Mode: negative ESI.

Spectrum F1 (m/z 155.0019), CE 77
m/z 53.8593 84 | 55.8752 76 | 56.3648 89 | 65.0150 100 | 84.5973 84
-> Best ion formula, uncertain: C3H7O5S-. A better scan would help confirm this. Elutes at 93 s.

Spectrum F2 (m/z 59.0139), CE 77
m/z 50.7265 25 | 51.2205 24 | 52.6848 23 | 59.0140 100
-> Composition C2H3O2-; not identified further. A better scan would help confirm this. Elutes at 93 s.

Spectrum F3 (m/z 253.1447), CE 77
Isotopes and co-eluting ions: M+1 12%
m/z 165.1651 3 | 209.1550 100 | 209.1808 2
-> Likely C=C1C(=O)OC(CCCCCCCC)C1C(=O)O or a close isomer (C14H22O4, [M-H]-). Estimated probability 0.80. Elutes at 94 s.
Chance of each structure for C14H22O4 [M-H]-: C=C1C(=O)OC(CCCCCCCC)C1C(=O)O: 0.41; other: 0.59

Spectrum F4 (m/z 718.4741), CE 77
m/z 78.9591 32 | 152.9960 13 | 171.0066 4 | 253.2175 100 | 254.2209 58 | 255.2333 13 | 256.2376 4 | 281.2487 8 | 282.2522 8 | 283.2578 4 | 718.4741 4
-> Best ion formula, uncertain: C38H70O10P-. Elutes at 94 s.

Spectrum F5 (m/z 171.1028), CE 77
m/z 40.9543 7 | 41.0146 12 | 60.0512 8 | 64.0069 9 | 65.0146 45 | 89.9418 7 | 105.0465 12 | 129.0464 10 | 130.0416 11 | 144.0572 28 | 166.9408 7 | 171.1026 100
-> Composition C9H15O3-; not identified further. A better scan would help confirm this. The spectrum may be mixed. Elutes at 94 s.

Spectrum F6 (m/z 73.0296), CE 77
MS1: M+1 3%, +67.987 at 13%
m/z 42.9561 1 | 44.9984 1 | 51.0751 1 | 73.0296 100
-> Composition C3H5O2-; not identified further. Elutes at 94 s.

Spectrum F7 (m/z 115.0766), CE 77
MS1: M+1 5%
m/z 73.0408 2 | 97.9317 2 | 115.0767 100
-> Likely formula C6H12O2 ([M-H]-, ion C6H11O2-). Elutes at 95 s.

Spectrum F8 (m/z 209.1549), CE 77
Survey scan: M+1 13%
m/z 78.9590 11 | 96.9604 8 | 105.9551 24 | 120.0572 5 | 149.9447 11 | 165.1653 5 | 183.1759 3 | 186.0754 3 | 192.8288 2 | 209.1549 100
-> Composition C13H21O2-; not identified further. May be an in-source fragment. Elutes at 95 s.

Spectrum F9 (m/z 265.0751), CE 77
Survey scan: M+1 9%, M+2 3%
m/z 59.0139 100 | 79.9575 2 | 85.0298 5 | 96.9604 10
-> Likely formula C10H18O6S ([M-H]-, ion C10H17O6S-). A better scan would help confirm this. Estimated probability 0.72. Elutes at 96 s.

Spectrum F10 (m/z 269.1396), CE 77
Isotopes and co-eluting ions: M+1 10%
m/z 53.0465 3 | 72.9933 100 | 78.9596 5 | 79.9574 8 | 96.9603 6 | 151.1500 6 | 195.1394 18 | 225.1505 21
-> [M-H]- of C14H22O5; best candidate, uncertain: O=C(O)C(O)C(C(=O)O)C12CCCCC1CCCC2. Estimated probability 0.50. Elutes at 96 s.
Chance of each structure for C14H22O5 [M-H]-: O=C(O)C(O)C(C(=O)O)C12CCCCC1CCCC2: 0.50; O=C(O)C(O)C(C(=O)O)C1CCCC2CCCCC21: 0.05; other: 0.45

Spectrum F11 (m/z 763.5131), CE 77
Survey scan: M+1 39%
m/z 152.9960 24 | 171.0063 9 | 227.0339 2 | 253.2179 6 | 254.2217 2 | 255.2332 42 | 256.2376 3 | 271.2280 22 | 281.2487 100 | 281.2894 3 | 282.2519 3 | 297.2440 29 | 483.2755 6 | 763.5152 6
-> Best ion formula, uncertain: C40H76O11P-. Elutes at 96 s.

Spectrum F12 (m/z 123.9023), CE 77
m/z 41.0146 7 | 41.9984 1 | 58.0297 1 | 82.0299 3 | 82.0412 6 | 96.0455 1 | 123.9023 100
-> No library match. Formula: undetermined. Elutes at 96 s.

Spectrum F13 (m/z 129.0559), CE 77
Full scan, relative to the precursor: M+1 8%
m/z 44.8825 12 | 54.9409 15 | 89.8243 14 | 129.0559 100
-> Composition C6H9O3-; not identified further. A better scan would help confirm this. Elutes at 97 s.

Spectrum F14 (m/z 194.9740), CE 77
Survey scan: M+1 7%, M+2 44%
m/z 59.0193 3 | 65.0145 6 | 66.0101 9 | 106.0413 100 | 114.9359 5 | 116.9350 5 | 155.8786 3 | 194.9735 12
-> Likely inorganic or metal-containing ion. A better scan would help confirm this. Estimated probability 0.78. Elutes at 97 s.

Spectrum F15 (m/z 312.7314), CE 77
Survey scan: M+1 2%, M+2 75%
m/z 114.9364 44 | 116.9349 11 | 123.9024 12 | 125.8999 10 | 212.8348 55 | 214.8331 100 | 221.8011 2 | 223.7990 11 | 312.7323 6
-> Likely inorganic or metal-containing ion. Estimated probability 0.80. Elutes at 97 s.

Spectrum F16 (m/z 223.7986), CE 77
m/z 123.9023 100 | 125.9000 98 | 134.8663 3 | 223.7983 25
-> Likely inorganic or metal-containing ion. A better scan would help confirm this. Estimated probability 0.78. Elutes at 97 s.

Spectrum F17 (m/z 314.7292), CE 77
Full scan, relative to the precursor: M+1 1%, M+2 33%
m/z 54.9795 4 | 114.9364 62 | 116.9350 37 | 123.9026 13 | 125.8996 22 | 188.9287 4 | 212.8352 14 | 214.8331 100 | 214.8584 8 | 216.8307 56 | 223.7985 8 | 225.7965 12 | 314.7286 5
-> Likely inorganic or metal-containing ion. Estimated probability 0.80. Elutes at 97 s.

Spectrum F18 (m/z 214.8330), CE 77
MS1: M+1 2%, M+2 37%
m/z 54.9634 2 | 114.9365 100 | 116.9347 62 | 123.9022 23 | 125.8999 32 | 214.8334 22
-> Likely inorganic or metal-containing ion. Estimated probability 0.80. Elutes at 98 s.

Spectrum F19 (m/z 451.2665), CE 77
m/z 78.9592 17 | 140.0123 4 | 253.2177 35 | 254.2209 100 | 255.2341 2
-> Composition C21H41NO7P-; not identified further. What was isolated is the M+1 isotope of that ion. Elutes at 98 s.

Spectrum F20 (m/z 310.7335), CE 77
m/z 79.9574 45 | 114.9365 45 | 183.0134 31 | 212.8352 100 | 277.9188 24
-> Likely inorganic or metal-containing ion. Estimated probability 0.80. Elutes at 98 s.

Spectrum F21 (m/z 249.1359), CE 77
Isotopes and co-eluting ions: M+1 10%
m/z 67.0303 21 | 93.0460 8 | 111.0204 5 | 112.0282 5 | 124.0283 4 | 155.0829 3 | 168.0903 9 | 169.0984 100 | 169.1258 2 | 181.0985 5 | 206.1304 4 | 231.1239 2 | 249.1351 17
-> Tentatively Cyclo(histidyl-leucyl), CC(C)CC1NC(=O)C(Cc2cnc[nH]2)NC1=O or a related isomer (C12H18N4O2, [M-H]-). Estimated probability 0.67. Elutes at 99 s.
Chance of each structure for C12H18N4O2 [M-H]-: Cyclo(histidyl-leucyl), CC(C)CC1NC(=O)C(Cc2cnc[nH]2)NC1=O: 0.67; other: 0.33

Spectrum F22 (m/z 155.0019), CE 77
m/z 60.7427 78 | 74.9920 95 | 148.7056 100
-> Best ion formula, uncertain: C3H7O5S-. A better scan would help confirm this. Elutes at 100 s.

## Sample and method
Species: Escherichia coli
Acquired on: Thermo Orbitrap Exploris 240
Time: 0 h
Strain: clinical isolate
Dose: 4x MIC
Material: bacterial cell pellet
Data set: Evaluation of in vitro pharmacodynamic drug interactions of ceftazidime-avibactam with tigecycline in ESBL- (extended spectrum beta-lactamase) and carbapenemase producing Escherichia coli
